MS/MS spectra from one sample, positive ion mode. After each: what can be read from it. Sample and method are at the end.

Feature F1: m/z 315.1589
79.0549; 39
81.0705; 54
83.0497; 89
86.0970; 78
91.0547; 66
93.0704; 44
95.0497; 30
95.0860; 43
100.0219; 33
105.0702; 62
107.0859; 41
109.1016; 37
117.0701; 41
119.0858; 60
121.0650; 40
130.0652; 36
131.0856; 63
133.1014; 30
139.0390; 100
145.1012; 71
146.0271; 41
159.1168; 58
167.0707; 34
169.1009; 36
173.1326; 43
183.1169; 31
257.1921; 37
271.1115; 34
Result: Neutral losses: C5H8O4 to 183.1169, C6H10O4 to 169.1009. Low-mass fragments fit 173.1326 C13H17+, 169.1009 C13H13+, 167.0707 C9H11O3+, 159.1168 C12H15+, 145.1012 C11H13+, 139.0390 C7H7O3+, 133.1014 C10H13+, 131.0856 C10H11+, 130.0652 C9H8N+, 121.0650 C8H9O+, 119.0858 C9H11+, 117.0701 C9H9+, 109.1016 C8H13+, 107.0859 C8H11+, 105.0702 C8H9+, 95.0860 C7H11+, 95.0497 C6H7O+, 93.0704 C7H9+, 91.0547 C7H7+, 86.0970 C5H12N+, 83.0497 C5H7O+, 81.0705 C6H9+. Often a marker: 130.0652 (indole methylene), 91.0547 (benzyl or tropylium), 86.0970 (leucine or isoleucine immonium); isomers are possible. tR 11.6 min.

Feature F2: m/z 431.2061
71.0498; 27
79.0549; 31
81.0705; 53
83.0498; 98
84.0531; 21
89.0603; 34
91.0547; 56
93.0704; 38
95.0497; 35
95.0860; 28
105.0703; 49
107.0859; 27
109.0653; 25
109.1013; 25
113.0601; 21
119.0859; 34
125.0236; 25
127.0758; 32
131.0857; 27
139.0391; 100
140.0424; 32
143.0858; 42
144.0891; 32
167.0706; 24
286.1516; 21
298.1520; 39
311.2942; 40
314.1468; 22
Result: Low-mass fragments fit 167.0706 C9H11O3+, 143.0858 C11H11+, 139.0391 C7H7O3+, 131.0857 C10H11+, 127.0758 C7H11O2+, 125.0236 C6H5O3+, 119.0859 C9H11+, 113.0601 C6H9O2+, 109.1013 C8H13+, 109.0653 C7H9O+, 107.0859 C8H11+, 105.0703 C8H9+, 95.0860 C7H11+, 95.0497 C6H7O+, 93.0704 C7H9+, 91.0547 C7H7+, 89.0603 C4H9O2+, 81.0705 C6H9+. Often a marker: 91.0547 (benzyl or tropylium), 89.0603 (polyethylene glycol unit); isomers are possible. tR 11.6 min.

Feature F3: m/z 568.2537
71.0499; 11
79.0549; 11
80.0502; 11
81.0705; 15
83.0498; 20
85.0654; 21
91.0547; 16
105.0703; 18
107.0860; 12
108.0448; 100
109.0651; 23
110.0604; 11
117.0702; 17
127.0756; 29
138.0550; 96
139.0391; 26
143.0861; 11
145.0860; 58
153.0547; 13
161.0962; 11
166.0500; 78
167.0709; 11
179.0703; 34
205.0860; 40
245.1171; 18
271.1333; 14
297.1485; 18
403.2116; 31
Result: Ranked ion formulas (unconfirmed): C31H38NO9+ 0.65. The first would be C31H37NO9 as [M+H]+. If C31H38NO9+: main product ions: 403.2116 C23H31O6+, 297.1485 C19H21O3+, 271.1333 C17H19O3+, 245.1171 C15H17O3+, 205.0860 C12H13O3+, 179.0703 C10H11O3+, 167.0709 C9H11O3+, 166.0500 C8H8NO3+, 161.0962 C11H13O+, 153.0547 C8H9O3+, 145.0860 C7H13O3+, 143.0861 C11H11+, 139.0391 C7H7O3+, 138.0550 C7H8NO2+, 127.0756 C7H11O2+, 117.0702 C9H9+, 110.0604 C6H8NO+, 109.0651 C7H9O+, 108.0448 C6H6NO+, 107.0860 C8H11+, 105.0703 C8H9+, 91.0547 C7H7+, 85.0654 C5H9O+, 83.0498 C5H7O+, 81.0705 C6H9+, 80.0502 C5H6N+, 79.0549 C6H7+, 71.0499 C4H7O+. tR 11.6 min.

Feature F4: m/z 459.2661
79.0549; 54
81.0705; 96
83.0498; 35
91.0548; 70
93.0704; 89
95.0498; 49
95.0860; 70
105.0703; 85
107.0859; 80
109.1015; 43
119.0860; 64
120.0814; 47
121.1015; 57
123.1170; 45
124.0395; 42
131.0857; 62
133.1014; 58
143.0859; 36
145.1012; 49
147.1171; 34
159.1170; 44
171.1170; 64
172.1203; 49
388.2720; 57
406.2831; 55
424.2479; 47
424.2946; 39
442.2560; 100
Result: Low-mass fragments fit 171.1170 C13H15+, 159.1170 C12H15+, 147.1171 C11H15+, 145.1012 C11H13+, 143.0859 C11H11+, 133.1014 C10H13+, 131.0857 C10H11+, 124.0395 C6H6NO2+, 123.1170 C9H15+, 121.1015 C9H13+, 120.0814 C8H10N+, 119.0860 C9H11+, 109.1015 C8H13+, 107.0859 C8H11+, 105.0703 C8H9+, 95.0860 C7H11+, 95.0498 C6H7O+, 93.0704 C7H9+, 91.0548 C7H7+. Often a marker: 120.0814 (phenylalanine immonium), 91.0548 (benzyl or tropylium); isomers are possible. tR 11.6 min.

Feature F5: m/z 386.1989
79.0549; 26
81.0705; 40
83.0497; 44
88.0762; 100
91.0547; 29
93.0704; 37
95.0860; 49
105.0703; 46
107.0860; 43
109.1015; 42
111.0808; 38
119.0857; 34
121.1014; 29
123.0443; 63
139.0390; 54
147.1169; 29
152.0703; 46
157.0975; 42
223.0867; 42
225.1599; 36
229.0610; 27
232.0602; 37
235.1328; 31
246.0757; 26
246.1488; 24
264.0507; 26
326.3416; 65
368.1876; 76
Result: Low-mass fragments fit 157.0975 C7H13N2O2+, 147.1169 C11H15+, 139.0390 C7H7O3+, 123.0443 C7H7O2+, 121.1014 C9H13+, 119.0857 C9H11+, 111.0808 C7H11O+, 109.1015 C8H13+, 107.0860 C8H11+, 105.0703 C8H9+, 95.0860 C7H11+, 93.0704 C7H9+, 91.0547 C7H7+, 88.0762 C4H10NO+, 83.0497 C5H7O+, 81.0705 C6H9+. Often a marker: 91.0547 (benzyl or tropylium); isomers are possible. tR 11.7 min.

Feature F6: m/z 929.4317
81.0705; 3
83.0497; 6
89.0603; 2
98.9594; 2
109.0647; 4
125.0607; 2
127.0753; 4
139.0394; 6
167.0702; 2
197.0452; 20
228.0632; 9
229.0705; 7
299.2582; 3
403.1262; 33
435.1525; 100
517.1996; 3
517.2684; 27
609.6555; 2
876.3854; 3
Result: Low-mass fragments fit 139.0394 C7H7O3+, 83.0497 C5H7O+. tR 11.7 min.

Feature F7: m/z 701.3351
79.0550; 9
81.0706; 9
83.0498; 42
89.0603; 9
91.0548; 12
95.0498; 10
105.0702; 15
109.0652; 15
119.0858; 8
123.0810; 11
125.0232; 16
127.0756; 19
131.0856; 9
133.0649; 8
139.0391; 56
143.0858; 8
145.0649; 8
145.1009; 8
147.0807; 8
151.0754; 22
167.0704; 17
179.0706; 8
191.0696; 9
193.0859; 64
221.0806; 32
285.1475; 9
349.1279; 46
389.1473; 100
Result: Low-mass fragments fit 145.1009 C11H13+, 143.0858 C11H11+, 139.0391 C7H7O3+, 131.0856 C10H11+, 127.0756 C7H11O2+, 125.0232 C6H5O3+, 123.0810 C8H11O+, 119.0858 C9H11+, 109.0652 C7H9O+, 105.0702 C8H9+, 95.0498 C6H7O+, 91.0548 C7H7+, 89.0603 C4H9O2+. tR 11.7 min.

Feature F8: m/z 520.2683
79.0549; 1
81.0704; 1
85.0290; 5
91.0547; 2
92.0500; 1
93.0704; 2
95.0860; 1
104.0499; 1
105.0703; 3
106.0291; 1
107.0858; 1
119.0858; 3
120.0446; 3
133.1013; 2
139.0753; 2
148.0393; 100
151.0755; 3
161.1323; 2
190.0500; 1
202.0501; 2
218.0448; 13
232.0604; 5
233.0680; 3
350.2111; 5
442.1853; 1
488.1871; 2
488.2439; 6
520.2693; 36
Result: Ranked ion formulas (unconfirmed): C31H38NO6+ 0.11. tR 11.7 min.

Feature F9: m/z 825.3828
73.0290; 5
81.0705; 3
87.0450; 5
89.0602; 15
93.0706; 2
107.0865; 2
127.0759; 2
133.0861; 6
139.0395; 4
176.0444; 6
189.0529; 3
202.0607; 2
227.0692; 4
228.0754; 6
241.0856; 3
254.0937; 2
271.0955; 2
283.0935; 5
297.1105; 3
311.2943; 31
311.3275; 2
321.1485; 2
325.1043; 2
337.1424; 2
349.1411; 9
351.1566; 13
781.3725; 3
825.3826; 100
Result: Low-mass fragments fit 139.0395 C7H7O3+, 133.0861 C6H13O3+, 127.0759 C7H11O2+, 89.0602 C4H9O2+. Often a marker: 133.0861 (polyethylene glycol unit), 89.0602 (polyethylene glycol unit); isomers are possible. tR 11.7 min.

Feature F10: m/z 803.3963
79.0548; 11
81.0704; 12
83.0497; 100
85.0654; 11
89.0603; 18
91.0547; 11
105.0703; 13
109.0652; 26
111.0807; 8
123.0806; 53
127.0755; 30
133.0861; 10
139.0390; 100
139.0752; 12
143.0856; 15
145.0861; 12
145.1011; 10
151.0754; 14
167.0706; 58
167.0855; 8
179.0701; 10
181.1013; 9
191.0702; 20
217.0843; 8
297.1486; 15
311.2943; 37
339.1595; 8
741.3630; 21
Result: Low-mass fragments fit 167.0706 C9H11O3+, 145.1011 C11H13+, 145.0861 C7H13O3+, 143.0856 C11H11+, 139.0390 C7H7O3+, 133.0861 C6H13O3+, 127.0755 C7H11O2+, 123.0806 C8H11O+, 111.0807 C7H11O+, 109.0652 C7H9O+, 105.0703 C8H9+, 91.0547 C7H7+, 89.0603 C4H9O2+, 85.0654 C5H9O+, 83.0497 C5H7O+, 81.0704 C6H9+, 79.0548 C6H7+. Often a marker: 89.0603 (polyethylene glycol unit); isomers are possible. tR 11.8 min.

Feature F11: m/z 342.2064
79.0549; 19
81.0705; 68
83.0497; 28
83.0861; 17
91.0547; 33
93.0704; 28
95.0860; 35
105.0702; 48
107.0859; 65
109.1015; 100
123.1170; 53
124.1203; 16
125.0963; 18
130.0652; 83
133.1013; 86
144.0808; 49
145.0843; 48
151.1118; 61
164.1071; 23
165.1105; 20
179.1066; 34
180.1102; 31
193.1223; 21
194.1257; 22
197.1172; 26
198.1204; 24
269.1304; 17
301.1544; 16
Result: Tentative composition C21H28NO3+. (p = 0.63). tR 11.9 min.
Fragment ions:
197.1172 C11H17O3+
193.1223 C12H17O2+
179.1066 C11H15O2+
164.1071 C10H14NO+
151.1118 C10H15O+
144.0808 C10H10N+
133.1013 C10H13+
130.0652 C9H8N+
125.0963 C8H13O+
123.1170 C9H15+
109.1015 C8H13+
107.0859 C8H11+
105.0702 C8H9+
95.0860 C7H11+
93.0704 C7H9+
91.0547 C7H7+
83.0861 C6H11+
83.0497 C5H7O+
81.0705 C6H9+
79.0549 C6H7+

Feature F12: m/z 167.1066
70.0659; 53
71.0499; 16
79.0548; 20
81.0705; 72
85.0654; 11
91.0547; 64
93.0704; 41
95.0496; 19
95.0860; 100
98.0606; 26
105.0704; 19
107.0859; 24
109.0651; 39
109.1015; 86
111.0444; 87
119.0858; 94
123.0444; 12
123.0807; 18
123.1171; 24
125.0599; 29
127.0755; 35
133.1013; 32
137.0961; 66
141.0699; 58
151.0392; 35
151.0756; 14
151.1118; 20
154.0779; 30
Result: Neutral losses: CH2O to 137.0961, C3H6 to 125.0599, C4H8 to 111.0444, C2H4O2 to 107.0859. Low-mass fragments fit 151.1118 C10H15O+, 151.0756 C9H11O2+, 137.0961 C9H13O+, 133.1013 C10H13+, 127.0755 C7H11O2+, 125.0599 C7H9O2+, 123.1171 C9H15+, 123.0807 C8H11O+, 123.0444 C7H7O2+, 119.0858 C9H11+, 111.0444 C6H7O2+, 109.1015 C8H13+, 109.0651 C7H9O+, 107.0859 C8H11+, 105.0704 C8H9+, 98.0606 C5H8NO+, 95.0860 C7H11+, 95.0496 C6H7O+, 93.0704 C7H9+, 91.0547 C7H7+, 81.0705 C6H9+. Often a marker: 91.0547 (benzyl or tropylium); isomers are possible. tR 11.9 min.

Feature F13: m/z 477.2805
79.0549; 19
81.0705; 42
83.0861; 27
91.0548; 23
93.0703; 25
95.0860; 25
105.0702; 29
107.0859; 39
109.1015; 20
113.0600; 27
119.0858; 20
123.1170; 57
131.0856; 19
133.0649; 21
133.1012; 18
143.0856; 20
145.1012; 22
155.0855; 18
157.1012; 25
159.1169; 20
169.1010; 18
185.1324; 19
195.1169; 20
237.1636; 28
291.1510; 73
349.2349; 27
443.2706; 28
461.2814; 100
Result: Low-mass fragments fit 169.1010 C13H13+, 159.1169 C12H15+, 157.1012 C12H13+, 155.0855 C12H11+, 145.1012 C11H13+, 143.0856 C11H11+, 133.1012 C10H13+, 131.0856 C10H11+, 123.1170 C9H15+, 119.0858 C9H11+, 113.0600 C6H9O2+, 109.1015 C8H13+, 107.0859 C8H11+, 105.0702 C8H9+, 95.0860 C7H11+, 93.0703 C7H9+, 91.0548 C7H7+, 83.0861 C6H11+, 81.0705 C6H9+. Often a marker: 91.0548 (benzyl or tropylium); isomers are possible. tR 12.0 min.

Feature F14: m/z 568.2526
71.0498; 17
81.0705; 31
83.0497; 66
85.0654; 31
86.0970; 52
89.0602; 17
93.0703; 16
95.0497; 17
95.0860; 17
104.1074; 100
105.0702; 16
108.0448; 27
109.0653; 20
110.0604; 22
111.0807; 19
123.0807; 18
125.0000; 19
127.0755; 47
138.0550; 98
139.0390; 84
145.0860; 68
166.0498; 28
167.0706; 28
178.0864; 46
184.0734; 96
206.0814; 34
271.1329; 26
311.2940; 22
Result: Low-mass fragments fit 167.0706 C9H11O3+, 166.0498 C8H8NO3+, 145.0860 C7H13O3+, 139.0390 C7H7O3+, 138.0550 C7H8NO2+, 127.0755 C7H11O2+, 123.0807 C8H11O+, 111.0807 C7H11O+, 110.0604 C6H8NO+, 109.0653 C7H9O+, 108.0448 C6H6NO+, 105.0702 C8H9+, 104.1074 C5H14NO+, 95.0860 C7H11+, 95.0497 C6H7O+, 93.0703 C7H9+, 89.0602 C4H9O2+, 86.0970 C5H12N+, 85.0654 C5H9O+, 83.0497 C5H7O+, 81.0705 C6H9+. Often a marker: 104.1074 (choline), 89.0602 (polyethylene glycol unit); isomers are possible. Ranked ion formulas (unconfirmed): C24H43NO12P+ 0.16. tR 12.1 min.

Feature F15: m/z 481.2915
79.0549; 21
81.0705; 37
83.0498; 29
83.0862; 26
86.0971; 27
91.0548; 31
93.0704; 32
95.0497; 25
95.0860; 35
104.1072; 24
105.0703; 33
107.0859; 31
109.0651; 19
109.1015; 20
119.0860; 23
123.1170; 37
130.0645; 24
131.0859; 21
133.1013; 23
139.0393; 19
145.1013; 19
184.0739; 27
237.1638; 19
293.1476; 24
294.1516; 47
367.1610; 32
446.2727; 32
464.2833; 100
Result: Low-mass fragments fit 145.1013 C11H13+, 139.0393 C7H7O3+, 133.1013 C10H13+, 131.0859 C10H11+, 123.1170 C9H15+, 119.0860 C9H11+, 109.1015 C8H13+, 109.0651 C7H9O+, 107.0859 C8H11+, 105.0703 C8H9+, 104.1072 C5H14NO+, 95.0860 C7H11+, 95.0497 C6H7O+, 93.0704 C7H9+, 91.0548 C7H7+, 81.0705 C6H9+. Often a marker: 104.1072 (choline), 91.0548 (benzyl or tropylium); isomers are possible. tR 12.1 min.

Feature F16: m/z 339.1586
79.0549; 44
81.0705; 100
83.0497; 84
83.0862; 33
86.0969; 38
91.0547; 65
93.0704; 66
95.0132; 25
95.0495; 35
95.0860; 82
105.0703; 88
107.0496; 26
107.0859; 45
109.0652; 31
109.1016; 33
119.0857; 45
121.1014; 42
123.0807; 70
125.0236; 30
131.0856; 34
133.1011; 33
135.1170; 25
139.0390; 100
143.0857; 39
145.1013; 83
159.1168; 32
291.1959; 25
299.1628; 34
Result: Low-mass fragments fit 159.1168 C12H15+, 145.1013 C11H13+, 143.0857 C11H11+, 139.0390 C7H7O3+, 135.1170 C10H15+, 133.1011 C10H13+, 131.0856 C10H11+, 125.0236 C6H5O3+, 123.0807 C8H11O+, 121.1014 C9H13+, 119.0857 C9H11+, 109.1016 C8H13+, 109.0652 C7H9O+, 107.0859 C8H11+, 107.0496 C7H7O+, 105.0703 C8H9+, 95.0860 C7H11+, 95.0495 C6H7O+, 95.0132 C5H3O2+, 93.0704 C7H9+, 91.0547 C7H7+, 86.0969 C5H12N+, 83.0497 C5H7O+, 81.0705 C6H9+. Often a marker: 91.0547 (benzyl or tropylium), 86.0969 (leucine or isoleucine immonium); isomers are possible. Ranked ion formulas (unconfirmed): C13H27N2O6S+ 0.09. tR 12.1 min.

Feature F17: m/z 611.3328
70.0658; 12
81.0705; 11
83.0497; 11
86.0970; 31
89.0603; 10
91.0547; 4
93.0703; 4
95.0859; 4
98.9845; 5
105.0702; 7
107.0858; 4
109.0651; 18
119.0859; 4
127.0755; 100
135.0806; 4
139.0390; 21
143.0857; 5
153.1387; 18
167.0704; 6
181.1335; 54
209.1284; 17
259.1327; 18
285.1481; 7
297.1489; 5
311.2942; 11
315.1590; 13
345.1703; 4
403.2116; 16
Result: Low-mass fragments fit 153.1387 C9H17N2+, 143.0857 C11H11+, 139.0390 C7H7O3+, 127.0755 C7H11O2+, 109.0651 C7H9O+, 105.0702 C8H9+, 89.0603 C4H9O2+, 86.0970 C5H12N+, 83.0497 C5H7O+, 81.0705 C6H9+. Often a marker: 86.0970 (leucine or isoleucine immonium); isomers are possible. Ranked ion formulas (unconfirmed): C34H47N2O8+ 0.47. tR 12.1 min.

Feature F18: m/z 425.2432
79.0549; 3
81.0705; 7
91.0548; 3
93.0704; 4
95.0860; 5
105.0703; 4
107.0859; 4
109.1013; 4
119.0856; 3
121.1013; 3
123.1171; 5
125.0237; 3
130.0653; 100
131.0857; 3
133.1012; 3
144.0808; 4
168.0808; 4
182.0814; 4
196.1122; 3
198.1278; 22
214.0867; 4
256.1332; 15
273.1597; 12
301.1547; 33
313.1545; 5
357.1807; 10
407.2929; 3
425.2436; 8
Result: Tentative composition C25H33N2O4+. (p = 0.67). tR 12.2 min.
Fragment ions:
425.2436 C25H33N2O4+ (precursor)
357.1807 C20H25N2O4+
313.1545 C18H21N2O3+
301.1547 C17H21N2O3+
273.1597 C16H21N2O2+
256.1332 C16H18NO2+
198.1278 C14H16N+
144.0808 C10H10N+
130.0653 C9H8N+
123.1171 C9H15+
95.0860 C7H11+
81.0705 C6H9+

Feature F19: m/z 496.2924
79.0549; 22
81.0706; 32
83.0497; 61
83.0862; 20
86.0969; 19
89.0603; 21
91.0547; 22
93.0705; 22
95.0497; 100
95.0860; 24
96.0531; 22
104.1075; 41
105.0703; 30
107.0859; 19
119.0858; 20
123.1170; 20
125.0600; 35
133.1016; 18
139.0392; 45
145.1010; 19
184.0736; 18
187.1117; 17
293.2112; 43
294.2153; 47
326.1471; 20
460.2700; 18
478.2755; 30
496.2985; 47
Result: Low-mass fragments fit 145.1010 C11H13+, 139.0392 C7H7O3+, 133.1016 C10H13+, 125.0600 C7H9O2+, 123.1170 C9H15+, 119.0858 C9H11+, 107.0859 C8H11+, 105.0703 C8H9+, 104.1075 C5H14NO+, 95.0860 C7H11+, 95.0497 C6H7O+, 93.0705 C7H9+, 91.0547 C7H7+, 89.0603 C4H9O2+, 86.0969 C5H12N+, 83.0497 C5H7O+. Often a marker: 104.1075 (choline), 91.0547 (benzyl or tropylium), 89.0603 (polyethylene glycol unit); isomers are possible. tR 12.2 min.

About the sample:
Study organism: Streptomyces
Instrument: Q Exactive
Sample: genotype: wild type; extract: methanol
Title: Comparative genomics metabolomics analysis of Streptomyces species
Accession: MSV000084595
